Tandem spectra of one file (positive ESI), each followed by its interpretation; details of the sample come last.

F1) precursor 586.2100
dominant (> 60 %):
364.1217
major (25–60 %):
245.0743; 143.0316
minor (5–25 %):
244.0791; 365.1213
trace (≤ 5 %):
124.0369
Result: Ranked ion formulas (unconfirmed): C24H37NNaO14+ (97% of fragment height). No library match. RT 0.3 min.

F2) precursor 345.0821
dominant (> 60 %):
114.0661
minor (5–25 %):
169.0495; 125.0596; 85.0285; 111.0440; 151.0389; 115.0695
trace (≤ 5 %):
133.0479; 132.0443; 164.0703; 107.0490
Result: Mass differences fit C6H8O6 to 169.0495. Small ions: 125.0596 C7H9O2+, 114.0661 C4H8N3O+, 111.0440 C6H7O2+, 85.0285 C4H5O2+. Ranked ion formulas (unconfirmed): C15H13N4O6+ (90% of fragment height). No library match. RT 0.8 min.

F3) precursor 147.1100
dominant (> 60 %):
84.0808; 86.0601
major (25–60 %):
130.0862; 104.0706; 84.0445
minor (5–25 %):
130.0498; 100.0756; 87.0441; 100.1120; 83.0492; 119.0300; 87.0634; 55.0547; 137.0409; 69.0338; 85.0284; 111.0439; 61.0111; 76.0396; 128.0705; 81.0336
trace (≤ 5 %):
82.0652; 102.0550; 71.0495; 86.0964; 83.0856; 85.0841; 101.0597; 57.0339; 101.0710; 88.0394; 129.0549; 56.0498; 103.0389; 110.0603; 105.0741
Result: No formula scored well. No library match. RT 0.6 min.

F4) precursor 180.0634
dominant (> 60 %):
105.0334 [C7H5O+ (loss of H6NNaO2)]
minor (5–25 %):
85.0284 [C4H5O2+ (loss of C3H6NNaO)]; 127.0388 [C6H7O3+ (loss of CH4NNa)]; 97.0283 [C5H5O2+ (loss of C2H6NNaO)]
trace (≤ 5 %):
106.0368; 69.0338; 145.0493; 95.0490; 162.0762; 144.0654
Result: Ion formula probably C7H11NNaO3+. This ion alone may not settle the call. RT 0.8 min.

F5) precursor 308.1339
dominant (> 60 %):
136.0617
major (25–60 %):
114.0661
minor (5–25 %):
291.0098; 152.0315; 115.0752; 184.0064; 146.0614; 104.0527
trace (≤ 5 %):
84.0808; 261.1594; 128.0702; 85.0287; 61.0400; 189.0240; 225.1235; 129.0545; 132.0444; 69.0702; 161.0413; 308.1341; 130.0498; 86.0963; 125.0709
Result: Small ions: 136.0617 C5H6N5+, 115.0752 C6H11O2+, 114.0661 C4H8N3O+. Commonly read as 136.0617 (protonated adenine), though other structures fit. No formula scored well. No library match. RT 0.7 min.

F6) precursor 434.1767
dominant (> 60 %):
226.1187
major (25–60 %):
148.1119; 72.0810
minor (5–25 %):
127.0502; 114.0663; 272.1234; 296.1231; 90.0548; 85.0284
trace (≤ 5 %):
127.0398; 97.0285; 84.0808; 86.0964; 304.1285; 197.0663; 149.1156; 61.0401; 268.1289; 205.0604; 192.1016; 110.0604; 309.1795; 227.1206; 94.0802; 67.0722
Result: Mass differences fit C6H10O5 to 272.1234. Ranked ion formulas (unconfirmed): C17H28N3O10+ (97% of fragment height). Top candidate: [M+H]+ of C17H27N3O10. Assuming C17H28N3O10+: fragments: 304.1285 C15H18N3O4+, 296.1231 C13H18N3O5+, 272.1234 C11H18N3O5+, 226.1187 C10H16N3O3+, 197.0663 C6H13O7+, 148.1119 C10H14N+, 127.0502 C5H7N2O2+, 127.0398 C6H7O3+, 114.0663 C4H8N3O+, 97.0285 C5H5O2+, 90.0548 C3H8NO2+, 86.0964 C5H12N+, 85.0284 C4H5O2+, 84.0808 C5H10N+, 72.0810 C4H10N+. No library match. RT 0.7 min.

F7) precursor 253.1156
dominant (> 60 %):
253.1156 [precursor]
minor (5–25 %):
169.0583 [C5H10N2NaO3+ (loss of C5H8O)]; 110.0712; 103.0389 [C4H7O3+]; 152.0318 [C5H7NNaO3+]; 236.0894 [C10H15NNaO4+ (loss of NH3)]; 89.0597 [C4H9O2+]; 151.0478 [C5H8N2NaO2+]; 156.0769; 148.1121; 87.0440 [C4H7O2+]; 133.0858 [C6H13O3+]; 208.0965
trace (≤ 5 %):
121.0858 [C5H13O3+]; 166.0865 [C9H12NO2+ (loss of CH6NNaO2)]; 120.0806 [C8H10N+]; 61.0399; 131.0703 [C6H11O3+]; 237.0736; 206.1286; 191.0701; 111.0743; 195.0650; 84.0808 [C5H10N+]; 60.0447 [C2H6NO+]; 145.0649; 59.0495 [C3H7O+]; 123.0535 [C4H8N2NaO+]; 123.0438 [C7H7O2+]; 162.0914 [C10H12NO+ (loss of H6NNaO3)]; 163.0749 [C10H11O2+ (loss of H7N2NaO2)]; 132.9693; 69.0701 [C5H9+]; 217.1336; 124.0382; 119.0491 [C8H7O+]
Result: Likely valerylglutamine, CCCCC(=O)NC(CCC(N)=O)C(=O)O or a close isomer (C10H18N2O4, [M+Na]+). RT 0.8 min.
Possible structures for C10H18N2O4 [M+Na]+ (probability): valerylglutamine, CCCCC(=O)NC(CCC(N)=O)C(=O)O 0.27; isovalerylglutamine, CC(C)CC(=O)NC(CCC(N)=O)C(=O)O 0.11; other 0.62

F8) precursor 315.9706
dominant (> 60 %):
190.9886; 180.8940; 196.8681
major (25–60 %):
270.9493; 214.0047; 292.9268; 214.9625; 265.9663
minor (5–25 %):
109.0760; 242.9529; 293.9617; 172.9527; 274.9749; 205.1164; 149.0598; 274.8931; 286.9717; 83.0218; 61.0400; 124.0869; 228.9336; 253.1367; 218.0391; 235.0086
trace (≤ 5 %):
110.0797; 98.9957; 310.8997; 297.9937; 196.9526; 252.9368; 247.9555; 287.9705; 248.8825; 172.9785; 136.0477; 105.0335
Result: Likely inorganic or metal-containing ion. A better scan would help confirm this. RT 0.2 min.

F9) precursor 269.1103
dominant (> 60 %):
269.1104 [precursor]
major (25–60 %):
130.0498 [C5H8NO3+]; 156.0266 [C4H7NNaO4+]; 148.1120; 84.0445 [C4H6NO+]; 123.0803 [C8H11O+]
minor (5–25 %):
180.0112; 95.0855 [C7H11+]; 86.0964 [C5H12N+]; 154.0838 [C6H13NNaO2+]; 101.0708 [C4H9N2O+]; 61.0400; 84.0808 [C5H10N+]; 110.0713; 147.0763 [C5H11N2O3+]; 252.0843 [C10H15NNaO5+ (loss of NH3)]; 81.0700 [C6H9+]; 156.0772; 140.1067 [C8H14NO+]; 252.1226; 129.0659 [C5H9N2O2+]; 114.0662
trace (≤ 5 %):
224.0898 [C9H15NNaO4+ (loss of CH3NO)]; 165.1386; 192.1014; 209.1285; 136.0618; 197.1294; 148.0389 [C8H6NO2+]; 162.0217; 81.0336 [C5H5O+]; 67.0546 [C5H7+]; 98.0962 [C6H12N+]; 170.0422 [C5H9NNaO4+ (loss of C5H9NO)]; 134.0965 [C9H12N+]; 140.0701
Result: Ion formula probably C10H18N2NaO5+. This ion alone may not settle the call. RT 0.6 min.

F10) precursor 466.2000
dominant (> 60 %):
382.1610 [C17H24N3O7+ (loss of CH8O4)]; 150.0549 [C8H8NO2+]; 180.0654 [C9H10NO3+]
major (25–60 %):
251.0653 [C11H11N2O5+]; 364.1495 [C17H22N3O6+]; 86.0965 [C5H12N+]
minor (5–25 %):
189.1234 [C8H17N2O3+]; 194.0446 [C9H8NO4+]; 394.1606 [C18H24N3O7+ (loss of H8O4)]; 412.1706 [C18H26N3O8+ (loss of 3 H2O)]; 179.0820 [C9H11N2O2+]; 132.1019 [C6H14NO2+]; 267.1338 [C13H19N2O4+]; 191.0666 [C6H11N2O5+]; 318.1455 [C16H20N3O4+]; 108.0442 [C6H6NO+]; 143.1181 [C7H15N2O+]; 207.0770 [C10H11N2O3+]; 145.0609 [C5H9N2O3+]; 114.0662 [C4H8N3O+]; 240.1355; 263.0670; 196.0597 [C9H10NO4+]; 127.0396 [C6H7O3+]; 81.0334 [C5H5O+]; 138.0541 [C7H8NO2+]; 253.1163; 136.0757 [C8H10NO+]; 223.0716 [C10H11N2O4+]; 82.0293 [C4H4NO+]; 170.0048; 304.1516; 338.1689; 219.0499 [C8H11O7+]
trace (≤ 5 %):
224.0552 [C10H10NO5+]; 127.0502 [C5H7N2O2+]
Result: Likely formula C18H31N3O11 ([M+H]+, ion C18H32N3O11+). RT 0.7 min.

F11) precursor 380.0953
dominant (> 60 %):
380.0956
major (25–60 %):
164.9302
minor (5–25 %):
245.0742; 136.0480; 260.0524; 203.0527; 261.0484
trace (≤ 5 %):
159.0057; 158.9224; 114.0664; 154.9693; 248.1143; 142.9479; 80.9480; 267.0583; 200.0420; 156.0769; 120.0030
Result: Ion formula probably C12H23KNO10+. This ion alone may not settle the call. RT 0.3 min.

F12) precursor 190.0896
dominant (> 60 %):
76.0395 [C2H6NO2+]; 76.0217 [C2H6NS+]; 69.0702 [C5H9+]; 97.0648 [C6H9O+ (loss of C2H7NOS)]
major (25–60 %):
55.0183 [C3H3O+]
minor (5–25 %):
84.0808 [C5H10N+]; 172.0968; 130.0862 [C6H12NO2+ (loss of C2H4S)]; 147.0249; 61.0400; 126.0913 [C7H12NO+ (loss of CH4OS)]; 130.0499; 106.0499; 60.0812 [C3H10N+]; 148.0259; 146.0600; 73.0650 [C4H9O+]
trace (≤ 5 %):
149.0225; 119.0302; 114.0914 [C6H12NO+ (loss of C2H4OS)]; 77.0058 [C2H5OS+]; 174.0548; 57.0703; 165.0357; 127.0864; 84.0445; 137.0409; 85.0647; 58.9955; 98.0680; 162.0537; 107.0493; 76.0758; 145.1008; 86.0963; 144.1019
Result: Ion formula probably C8H16NO2S+. RT 0.7 min.

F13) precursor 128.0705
dominant (> 60 %):
86.0600 [C4H8NO+ (loss of C2H2O)]
major (25–60 %):
83.0604
minor (5–25 %):
128.0704 [precursor]; 82.0652 [C5H8N+ (loss of CH2O2)]; 69.0338 [C4H5O+ (loss of C2H5NO)]; 109.0283; 81.0336 [C5H5O+ (loss of CH5NO)]; 84.0808 [C5H10N+ (loss of CO2)]
trace (≤ 5 %):
100.0755; 110.0599; 87.0633; 84.0445
Result: Likely formula C6H9NO2 ([M+H]+, ion C6H10NO2+). RT 0.4 min.

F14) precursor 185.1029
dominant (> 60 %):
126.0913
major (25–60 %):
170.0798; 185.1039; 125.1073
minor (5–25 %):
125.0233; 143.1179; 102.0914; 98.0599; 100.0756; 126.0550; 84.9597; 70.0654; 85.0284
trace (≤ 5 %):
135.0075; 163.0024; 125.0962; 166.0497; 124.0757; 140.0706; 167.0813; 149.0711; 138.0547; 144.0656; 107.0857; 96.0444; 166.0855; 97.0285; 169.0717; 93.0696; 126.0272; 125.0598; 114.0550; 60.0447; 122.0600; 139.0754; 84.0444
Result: Likely formula C7H12N4O2 ([M+H]+, ion C7H13N4O2+). RT 0.6 min.

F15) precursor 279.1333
dominant (> 60 %):
132.0654 [C5H10NO3+]; 120.0807 [C8H10N+]
minor (5–25 %):
86.0601 [C4H8NO+]; 279.1331 [precursor]; 126.0218; 116.0706 [C5H10NO2+]; 62.9821; 137.0596 [C8H9O2+]
trace (≤ 5 %):
136.0756 [C8H10NO+]; 121.0842; 109.0646; 133.0691
Result: [M+H]+ of C14H18N2O4; a weak lead is NC(Cc1ccccc1)C(=O)N1CC(O)CC1C(=O)O or something close to it. RT 0.5 min.
Possible structures for C14H18N2O4 [M+H]+ (probability): NC(Cc1ccccc1)C(=O)N1CC(O)CC1C(=O)O 0.70; NC(Cc1ccccc1)C(=O)OC1CNC(C(=O)O)C1 0.03; other 0.27

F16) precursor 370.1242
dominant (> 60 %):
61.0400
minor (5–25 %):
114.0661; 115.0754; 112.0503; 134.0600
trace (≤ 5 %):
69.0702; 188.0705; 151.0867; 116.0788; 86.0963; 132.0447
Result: Ranked ion formulas (unconfirmed): C15H20N3O8+ (88% of fragment height). Top candidate: [M+H]+ of C15H19N3O8. Assuming C15H20N3O8+: fragments: 134.0600 C8H8NO+, 115.0754 C6H11O2+, 114.0661 C4H8N3O+, 112.0503 C4H6N3O+, 69.0702 C5H9+. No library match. RT 0.8 min.

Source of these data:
Organism or sample type: Homo sapiens
Acquired on: Q Exactive
Preparation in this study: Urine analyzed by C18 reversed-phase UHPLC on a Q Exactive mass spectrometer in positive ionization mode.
Clinical group: type 1 diabetes
Material: urine
Method: C18 RP-UHPLC positive mode, Q Exactive
Project: SEED Grants - - Urine
Repository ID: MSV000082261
